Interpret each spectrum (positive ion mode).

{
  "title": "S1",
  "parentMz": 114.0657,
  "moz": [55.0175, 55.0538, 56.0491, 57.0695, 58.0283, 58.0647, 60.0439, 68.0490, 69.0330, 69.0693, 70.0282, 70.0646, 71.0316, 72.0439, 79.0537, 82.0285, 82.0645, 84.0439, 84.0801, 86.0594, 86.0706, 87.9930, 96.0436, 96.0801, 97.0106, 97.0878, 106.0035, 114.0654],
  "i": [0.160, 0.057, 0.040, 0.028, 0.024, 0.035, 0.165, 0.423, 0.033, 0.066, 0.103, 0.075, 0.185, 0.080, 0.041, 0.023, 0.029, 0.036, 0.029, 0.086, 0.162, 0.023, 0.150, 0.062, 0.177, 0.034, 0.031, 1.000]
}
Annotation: C4H8N3O+; most likely C4H7N3O as [M+H]+. No structure assigned. tR 111 s.

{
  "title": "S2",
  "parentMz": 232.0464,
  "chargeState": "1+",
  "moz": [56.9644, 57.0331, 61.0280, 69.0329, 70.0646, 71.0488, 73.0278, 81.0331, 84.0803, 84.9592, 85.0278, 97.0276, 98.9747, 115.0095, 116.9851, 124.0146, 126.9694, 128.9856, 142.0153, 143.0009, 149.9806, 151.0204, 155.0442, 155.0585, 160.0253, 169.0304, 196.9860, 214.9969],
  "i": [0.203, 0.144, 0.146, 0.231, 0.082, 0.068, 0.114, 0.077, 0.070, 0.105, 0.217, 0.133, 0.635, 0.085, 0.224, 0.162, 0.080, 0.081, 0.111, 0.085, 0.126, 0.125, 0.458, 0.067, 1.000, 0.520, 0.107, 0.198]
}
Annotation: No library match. Formula: undetermined. Low-mass fragments fit 155.0442 C6H7N2O3+, 97.0276 C5H5O2+, 85.0278 C4H5O2+, 84.0803 C5H10N+, 81.0331 C5H5O+, 73.0278 C3H5O2+, 71.0488 C4H7O+, 70.0646 C4H8N+, 69.0329 C4H5O+, 61.0280 C2H5O2+, 57.0331 C3H5O+. tR 111 s.

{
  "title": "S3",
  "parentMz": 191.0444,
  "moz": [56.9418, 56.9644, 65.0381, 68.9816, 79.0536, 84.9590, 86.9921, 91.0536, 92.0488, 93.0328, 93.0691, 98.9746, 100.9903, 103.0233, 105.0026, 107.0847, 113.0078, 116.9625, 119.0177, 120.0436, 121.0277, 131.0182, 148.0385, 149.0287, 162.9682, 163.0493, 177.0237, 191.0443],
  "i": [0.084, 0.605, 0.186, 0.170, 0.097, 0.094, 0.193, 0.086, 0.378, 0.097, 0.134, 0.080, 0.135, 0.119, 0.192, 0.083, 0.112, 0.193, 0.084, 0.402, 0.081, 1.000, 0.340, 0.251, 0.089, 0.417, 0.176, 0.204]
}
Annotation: Tentative composition C9H7N2O3+. Much of the strong signal is not assigned to this ion. tR 111 s.

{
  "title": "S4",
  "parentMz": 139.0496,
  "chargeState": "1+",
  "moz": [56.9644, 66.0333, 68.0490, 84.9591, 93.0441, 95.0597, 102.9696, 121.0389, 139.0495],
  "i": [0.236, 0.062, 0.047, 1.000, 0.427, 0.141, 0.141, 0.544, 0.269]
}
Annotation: Ion formula C6H7N2O2+; adduct and structure open. tR 112 s.

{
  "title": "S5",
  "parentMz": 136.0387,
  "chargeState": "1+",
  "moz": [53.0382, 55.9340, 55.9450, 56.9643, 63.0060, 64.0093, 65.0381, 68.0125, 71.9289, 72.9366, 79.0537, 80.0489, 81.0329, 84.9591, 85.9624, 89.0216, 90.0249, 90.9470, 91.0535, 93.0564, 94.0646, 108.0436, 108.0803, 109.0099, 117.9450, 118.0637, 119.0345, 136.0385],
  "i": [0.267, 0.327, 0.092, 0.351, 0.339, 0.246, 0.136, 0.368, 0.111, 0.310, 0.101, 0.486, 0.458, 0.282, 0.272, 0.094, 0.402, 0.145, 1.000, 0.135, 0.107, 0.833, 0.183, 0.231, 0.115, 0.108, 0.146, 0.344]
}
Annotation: Tentative composition C7H6NO2+. tR 112 s.

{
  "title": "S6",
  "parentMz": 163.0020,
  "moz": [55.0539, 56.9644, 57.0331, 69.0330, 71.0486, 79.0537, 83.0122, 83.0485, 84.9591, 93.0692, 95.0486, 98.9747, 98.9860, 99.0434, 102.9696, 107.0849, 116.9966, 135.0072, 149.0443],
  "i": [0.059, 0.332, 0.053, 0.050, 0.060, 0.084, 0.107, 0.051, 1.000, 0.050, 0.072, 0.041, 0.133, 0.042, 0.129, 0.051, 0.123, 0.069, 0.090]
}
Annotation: Reads as calcium adduct ion (CaC2H7N2O4+). Estimated probability 0.62. tR 112 s.

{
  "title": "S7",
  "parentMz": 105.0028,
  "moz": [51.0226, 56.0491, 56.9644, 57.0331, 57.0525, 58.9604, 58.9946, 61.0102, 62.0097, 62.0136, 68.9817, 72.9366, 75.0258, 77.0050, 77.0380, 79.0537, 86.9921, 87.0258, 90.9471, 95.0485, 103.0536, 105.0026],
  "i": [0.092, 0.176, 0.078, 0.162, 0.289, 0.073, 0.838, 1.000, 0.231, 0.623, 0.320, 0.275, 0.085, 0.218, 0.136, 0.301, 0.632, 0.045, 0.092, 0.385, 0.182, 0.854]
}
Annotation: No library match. Formula: undetermined. Mass differences fit H2O to 86.9921, 2 H2O to 68.9817. tR 112 s.

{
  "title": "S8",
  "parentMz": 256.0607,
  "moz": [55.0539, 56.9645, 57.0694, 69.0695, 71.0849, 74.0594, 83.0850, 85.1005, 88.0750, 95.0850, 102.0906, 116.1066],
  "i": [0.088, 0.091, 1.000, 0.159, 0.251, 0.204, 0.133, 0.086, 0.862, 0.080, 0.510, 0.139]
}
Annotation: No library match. Ranked ion formulas (unconfirmed): C9H15NNaO4S+ 0.23. Low-mass fragments fit 102.0906 C5H12NO+, 88.0750 C4H10NO+, 74.0594 C3H8NO+, 55.0539 C4H7+. tR 112 s.

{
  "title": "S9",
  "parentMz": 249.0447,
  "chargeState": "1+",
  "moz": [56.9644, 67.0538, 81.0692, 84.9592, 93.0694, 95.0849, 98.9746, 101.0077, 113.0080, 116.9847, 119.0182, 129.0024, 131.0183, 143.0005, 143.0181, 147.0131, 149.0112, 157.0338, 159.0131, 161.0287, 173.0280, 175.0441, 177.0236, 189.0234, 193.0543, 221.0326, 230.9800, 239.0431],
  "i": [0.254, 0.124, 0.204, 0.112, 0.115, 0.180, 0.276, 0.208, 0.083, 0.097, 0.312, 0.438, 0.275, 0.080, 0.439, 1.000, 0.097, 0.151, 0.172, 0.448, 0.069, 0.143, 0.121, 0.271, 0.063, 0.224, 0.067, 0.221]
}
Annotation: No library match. Formula: undetermined. Mass differences fit C2H4O2 to 189.0234, C2H2O3 to 175.0441. tR 112 s.

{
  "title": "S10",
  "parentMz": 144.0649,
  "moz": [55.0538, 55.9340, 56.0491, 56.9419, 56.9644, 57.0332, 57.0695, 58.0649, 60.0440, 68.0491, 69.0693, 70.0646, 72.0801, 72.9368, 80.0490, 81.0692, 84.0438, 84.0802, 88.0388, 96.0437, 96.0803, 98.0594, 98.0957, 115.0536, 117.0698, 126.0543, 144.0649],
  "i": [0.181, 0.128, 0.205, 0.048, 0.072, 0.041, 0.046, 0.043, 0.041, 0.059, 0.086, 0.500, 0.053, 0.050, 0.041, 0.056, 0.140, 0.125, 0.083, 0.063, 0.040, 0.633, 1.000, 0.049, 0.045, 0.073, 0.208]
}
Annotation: Ion formula C6H10NO3+; adduct and structure open. Estimated probability 0.95. tR 112 s.
Peaks: 55.0538: C4H7+ (C2H3NO3 lost); 56.0491: C3H6N+ (C3H4O3 lost); 57.0332: C3H5O+ (C3H5NO2 lost); 57.0695: C4H9+ (C2HNO3 lost); 58.0649: C3H8N+ (C3H2O3 lost); 60.0440: C2H6NO+ (C4H4O2 lost); 68.0491: C4H6N+ (C2H4O3 lost); 69.0693: C5H9+ (CHNO3 lost); 70.0646: C4H8N+ (C2H2O3 lost); 72.0801: C4H10N+ (C2O3 lost); 80.0490: C5H6N+ (CH2O2 + H2O lost); 84.0438: C4H6NO+ (C2H4O2 lost); 88.0388: C3H6NO2+ (C3H4O lost); 96.0437: C5H6NO+ (CH4O2 lost); 98.0594: C5H8NO+ (CH2O2 lost); 126.0543: C6H8NO2+ (H2O lost); 144.0649: C6H10NO3+ precursor

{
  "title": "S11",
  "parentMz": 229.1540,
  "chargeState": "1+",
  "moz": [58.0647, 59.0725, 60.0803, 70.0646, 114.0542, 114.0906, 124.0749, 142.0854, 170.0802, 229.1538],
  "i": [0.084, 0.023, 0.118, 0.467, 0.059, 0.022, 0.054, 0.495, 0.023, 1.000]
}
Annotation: Likely Tmap, CC(C(=O)N1CCCC1C(=O)[O-])[N+](C)(C)C (C11H21N2O3, [M]+). Class: Carboxylic acids and derivatives. Estimated probability 0.70. tR 113 s.
Peaks: 58.0647: C3H8N+; 60.0803: C3H10N+ protonated trimethylamine; 70.0646: C4H8N+ pyrrolinium (proline/pyrrolidine immonium); 114.0542: C5H8NO2+; 114.0906: C6H12NO+; 124.0749: C7H10NO+; 142.0854: C7H12NO2+ (C4H9NO lost); 170.0802: C8H12NO3+ (C3H9N lost); 229.1538: C11H21N2O3+ precursor
Chance of each structure for C11H20N2O3 [M]+: Tmap, CC(C(=O)N1CCCC1C(=O)[O-])[N+](C)(C)C (70%); not listed (30%)

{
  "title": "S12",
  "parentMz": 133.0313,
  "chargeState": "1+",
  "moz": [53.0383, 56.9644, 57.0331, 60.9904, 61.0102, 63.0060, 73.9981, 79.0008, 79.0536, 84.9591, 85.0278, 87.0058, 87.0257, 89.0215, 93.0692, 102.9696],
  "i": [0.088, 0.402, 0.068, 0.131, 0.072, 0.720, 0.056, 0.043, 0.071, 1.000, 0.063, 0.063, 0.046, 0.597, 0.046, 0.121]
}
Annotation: Tentative composition C5H9O2S+. A better scan would help confirm this. Much of the strong signal is not assigned to this ion. tR 113 s.

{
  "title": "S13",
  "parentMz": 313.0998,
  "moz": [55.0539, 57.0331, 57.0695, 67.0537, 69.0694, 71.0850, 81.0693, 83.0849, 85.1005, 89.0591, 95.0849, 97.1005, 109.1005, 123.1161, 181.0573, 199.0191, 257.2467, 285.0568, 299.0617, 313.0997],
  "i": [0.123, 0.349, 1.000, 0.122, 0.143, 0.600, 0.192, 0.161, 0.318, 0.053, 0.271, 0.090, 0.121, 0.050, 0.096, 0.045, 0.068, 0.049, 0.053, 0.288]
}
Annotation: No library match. Ranked ion formulas (unconfirmed): C17H17N2O2S+ 0.25; C11H18N2NaO7+ 0.22. Low-mass fragments fit 109.1005 C8H13+, 97.1005 C7H13+, 95.0849 C7H11+, 89.0591 C4H9O2+, 85.1005 C6H13+, 83.0849 C6H11+, 81.0693 C6H9+, 71.0850 C5H11+, 69.0694 C5H9+, 67.0537 C5H7+, 57.0695 C4H9+, 57.0331 C3H5O+, 55.0539 C4H7+. tR 113 s.

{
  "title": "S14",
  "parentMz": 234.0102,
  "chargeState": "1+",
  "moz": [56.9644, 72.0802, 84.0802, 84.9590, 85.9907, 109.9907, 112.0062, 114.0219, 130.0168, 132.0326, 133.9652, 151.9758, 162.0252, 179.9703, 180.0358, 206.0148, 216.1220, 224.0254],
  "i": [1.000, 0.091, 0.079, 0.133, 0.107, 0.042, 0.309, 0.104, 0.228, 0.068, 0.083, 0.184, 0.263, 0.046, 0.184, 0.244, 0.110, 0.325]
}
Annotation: Reads as calcium adduct ion (CaC6H12NO4S+). Estimated probability 0.64. tR 114 s.

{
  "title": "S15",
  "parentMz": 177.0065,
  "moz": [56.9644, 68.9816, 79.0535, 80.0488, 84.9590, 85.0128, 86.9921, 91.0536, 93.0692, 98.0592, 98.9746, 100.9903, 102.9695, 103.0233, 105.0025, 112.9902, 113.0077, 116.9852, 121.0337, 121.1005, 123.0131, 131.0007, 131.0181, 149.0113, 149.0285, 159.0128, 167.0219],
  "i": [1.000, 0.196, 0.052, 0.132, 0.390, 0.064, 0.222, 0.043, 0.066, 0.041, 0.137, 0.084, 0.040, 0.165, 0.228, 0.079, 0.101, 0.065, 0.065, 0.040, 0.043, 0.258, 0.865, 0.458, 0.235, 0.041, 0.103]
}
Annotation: Likely metal adduct ion. Estimated probability 0.64. tR 114 s.

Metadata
Source: Homo sapiens
Mass spectrometer: Orbitrap Fusion Lumos
Study design: Reference plasma materials (RM 8231 Frozen Human Plasma Suite and SRM 1950) were analysed by LC-MS metabolomics for quality assurance. The suite has several plasma materials measured in replicate, with experimental blanks.
Run details: method: C18 HSS T3, positive mode; extract: cold ethanol protein precipitation; material: plasma (NIST SRM 1950)
Dataset: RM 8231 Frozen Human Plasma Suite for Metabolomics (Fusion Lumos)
